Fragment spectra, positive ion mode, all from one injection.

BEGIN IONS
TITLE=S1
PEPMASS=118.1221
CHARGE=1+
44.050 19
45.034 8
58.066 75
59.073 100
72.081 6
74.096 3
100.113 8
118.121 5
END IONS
Assigned ions: 100.113 C6H14N+, 58.066 C3H8N+, 44.050 C2H6N+. [M+H]+ of C6H15NO, probably N,N-Diethylethanolamine, CCN(CC)CCO. Class: Organonitrogen compounds. (p = 0.80).
Possible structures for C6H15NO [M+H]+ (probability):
  N,N-Diethylethanolamine, CCN(CC)CCO 80%
  none of these 20%

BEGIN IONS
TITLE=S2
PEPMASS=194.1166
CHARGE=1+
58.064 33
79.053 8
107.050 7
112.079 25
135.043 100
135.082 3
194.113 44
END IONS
Losses from the precursor: C3H9N to 135.043. Peaks explained: 135.043 C8H7O2+, 58.064 C3H8N+. Tentatively (4-carboxyphenyl)methyl-trimethylazanium, C[N+](C)(C)Cc1ccc(C(=O)O)cc1 (C11H16NO2, [M]+). (p = 0.56).
Possible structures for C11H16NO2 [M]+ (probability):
  (4-carboxyphenyl)methyl-trimethylazanium, C[N+](C)(C)Cc1ccc(C(=O)O)cc1 56%
  (3-carboxyphenyl)methyl-trimethylazanium, C[N+](C)(C)Cc1cccc(C(=O)O)c1 6%
  none of these 38%

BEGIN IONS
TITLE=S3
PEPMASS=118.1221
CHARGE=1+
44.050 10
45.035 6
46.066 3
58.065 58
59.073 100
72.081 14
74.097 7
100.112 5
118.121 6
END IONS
Losses from the precursor: C2H6O to 72.081. Fragment formulas: 72.081 C4H10N+, 58.065 C3H8N+. [M+H]+ of C6H15NO, probably N,N-Diethylethanolamine, CCN(CC)CCO. (p = 0.80).
Possible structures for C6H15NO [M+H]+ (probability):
  N,N-Diethylethanolamine, CCN(CC)CCO 80%
  none of these 20%

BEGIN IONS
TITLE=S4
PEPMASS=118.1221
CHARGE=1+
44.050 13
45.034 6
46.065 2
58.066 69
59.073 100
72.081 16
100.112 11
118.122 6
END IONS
Losses from the precursor: H2O to 100.112, C2H6O to 72.081. Fragments: 100.112 C6H14N+, 72.081 C4H10N+, 58.066 C3H8N+, 45.034 C2H5O+, 44.050 C2H6N+. [M+H]+ of C6H15NO, probably N,N-Diethylethanolamine, CCN(CC)CCO. (p = 0.80).
Possible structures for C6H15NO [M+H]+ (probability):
  N,N-Diethylethanolamine, CCN(CC)CCO 80%
  none of these 20%

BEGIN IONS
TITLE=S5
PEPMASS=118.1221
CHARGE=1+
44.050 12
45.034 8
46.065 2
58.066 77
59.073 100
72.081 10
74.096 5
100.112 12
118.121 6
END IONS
Losses from the precursor: H2O to 100.112, C2H6O to 72.081. Assigned ions: 100.112 C6H14N+, 58.066 C3H8N+, 44.050 C2H6N+. [M+H]+ of C6H15NO, probably N,N-Diethylethanolamine, CCN(CC)CCO. (p = 0.80).
Possible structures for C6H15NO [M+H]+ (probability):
  N,N-Diethylethanolamine, CCN(CC)CCO 80%
  none of these 20%

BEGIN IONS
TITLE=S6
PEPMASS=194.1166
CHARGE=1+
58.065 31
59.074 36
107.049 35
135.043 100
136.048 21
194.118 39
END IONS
Losses from the precursor: C3H9N to 135.043. Main product ions: 135.043 C8H7O2+, 107.049 C7H7O+, 58.065 C3H8N+. Tentatively (4-carboxyphenyl)methyl-trimethylazanium, C[N+](C)(C)Cc1ccc(C(=O)O)cc1 (C11H16NO2, [M]+). (p = 0.55).
Possible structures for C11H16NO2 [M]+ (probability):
  (4-carboxyphenyl)methyl-trimethylazanium, C[N+](C)(C)Cc1ccc(C(=O)O)cc1 55%
  (3-carboxyphenyl)methyl-trimethylazanium, C[N+](C)(C)Cc1cccc(C(=O)O)c1 6%
  none of these 39%

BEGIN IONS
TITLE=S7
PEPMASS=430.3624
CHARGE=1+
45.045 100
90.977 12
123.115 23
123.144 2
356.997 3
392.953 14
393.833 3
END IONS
Formula candidates: C23H48N3O4+, score 0.09. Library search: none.

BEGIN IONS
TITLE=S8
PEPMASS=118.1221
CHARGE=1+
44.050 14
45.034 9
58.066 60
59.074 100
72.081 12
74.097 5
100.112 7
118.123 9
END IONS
Losses from the precursor: C2H6O to 72.081. Peaks explained: 58.066 C3H8N+, 44.050 C2H6N+. [M+H]+ of C6H15NO, probably N,N-Diethylethanolamine, CCN(CC)CCO. (p = 0.80).
Possible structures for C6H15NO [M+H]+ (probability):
  N,N-Diethylethanolamine, CCN(CC)CCO 80%
  none of these 20%

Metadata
Sample origin: Homo sapiens
MS platform: 6545 Q-TOF LC/MS
Study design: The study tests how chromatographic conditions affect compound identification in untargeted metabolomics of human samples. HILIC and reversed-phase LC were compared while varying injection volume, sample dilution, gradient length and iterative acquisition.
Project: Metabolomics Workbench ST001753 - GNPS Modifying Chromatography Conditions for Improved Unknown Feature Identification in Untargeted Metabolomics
Tags: GNPS
MassIVE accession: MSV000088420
